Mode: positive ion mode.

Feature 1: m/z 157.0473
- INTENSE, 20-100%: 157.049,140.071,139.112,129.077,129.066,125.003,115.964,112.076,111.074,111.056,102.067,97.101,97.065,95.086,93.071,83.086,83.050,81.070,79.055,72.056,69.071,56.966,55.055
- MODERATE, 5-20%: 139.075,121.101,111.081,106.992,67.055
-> Low-mass fragments fit 111.056 C5H7N2O+, 102.067 C3H8N3O+. Formula: undetermined. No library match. Eluted at 1.3 min.

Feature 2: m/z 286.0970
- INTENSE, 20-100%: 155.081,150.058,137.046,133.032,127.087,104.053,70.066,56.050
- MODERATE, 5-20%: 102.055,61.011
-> Low-mass fragments fit 127.087 C6H11N2O+, 102.055 C4H8NO2+, 70.066 C4H8N+. Possible markers: 70.066 (proline immonium). Formula: undetermined. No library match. Eluted at 1.3 min.

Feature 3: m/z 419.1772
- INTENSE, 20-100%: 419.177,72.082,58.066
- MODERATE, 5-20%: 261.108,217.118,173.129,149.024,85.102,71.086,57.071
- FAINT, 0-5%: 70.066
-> Low-mass fragments fit 85.102 C6H13+, 72.082 C4H10N+, 71.086 C5H11+, 57.071 C4H9+. Formula: undetermined. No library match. Eluted at 1.3 min.

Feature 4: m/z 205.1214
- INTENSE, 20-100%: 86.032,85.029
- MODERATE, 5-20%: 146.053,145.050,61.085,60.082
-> Low-mass fragments fit 85.029 C4H5O2+, 60.082 C3H10N+. Possible markers: 85.029 (the acylcarnitine marker). Formula: undetermined. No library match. Eluted at 1.2 min.

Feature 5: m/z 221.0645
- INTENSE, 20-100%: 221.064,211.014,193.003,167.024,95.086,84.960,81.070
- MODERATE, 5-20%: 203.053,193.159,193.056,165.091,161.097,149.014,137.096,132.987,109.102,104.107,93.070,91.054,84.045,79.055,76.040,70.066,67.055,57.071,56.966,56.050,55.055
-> The ion is C7H10N4NaO3+. Another ion of the same compound would help confirm this. Eluted at 1.3 min.

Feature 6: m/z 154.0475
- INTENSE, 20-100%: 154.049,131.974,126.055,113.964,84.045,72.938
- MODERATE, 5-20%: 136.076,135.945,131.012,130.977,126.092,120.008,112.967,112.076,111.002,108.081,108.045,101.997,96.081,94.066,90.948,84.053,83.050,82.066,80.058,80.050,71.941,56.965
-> The ion is C5H9NNaO3+. Another ion of the same compound would help confirm this. Eluted at 1.4 min.

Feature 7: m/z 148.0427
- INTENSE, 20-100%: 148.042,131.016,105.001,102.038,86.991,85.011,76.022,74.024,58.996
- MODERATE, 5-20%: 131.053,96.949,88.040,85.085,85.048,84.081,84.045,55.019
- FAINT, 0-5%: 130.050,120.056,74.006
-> Precursor loses NH3 to 131.016, CH2O2 to 102.038. Low-mass fragments fit 88.040 C3H6NO2+, 84.081 C5H10N+, 84.045 C4H6NO+, 74.024 C2H4NO2+. Formula: undetermined. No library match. Eluted at 1.3 min.

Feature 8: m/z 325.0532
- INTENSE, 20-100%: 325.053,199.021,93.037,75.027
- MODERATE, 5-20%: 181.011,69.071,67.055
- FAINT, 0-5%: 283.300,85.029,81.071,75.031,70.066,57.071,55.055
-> Low-mass fragments fit 69.071 C5H9+, 67.055 C5H7+. Formula: undetermined. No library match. Eluted at 1.3 min.

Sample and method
Organism: Homo sapiens
Study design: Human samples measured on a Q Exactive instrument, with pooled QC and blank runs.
Method: Q Exactive
Data set: data grenoble-08-06-2020-blabla
Keywords: chu
Accession: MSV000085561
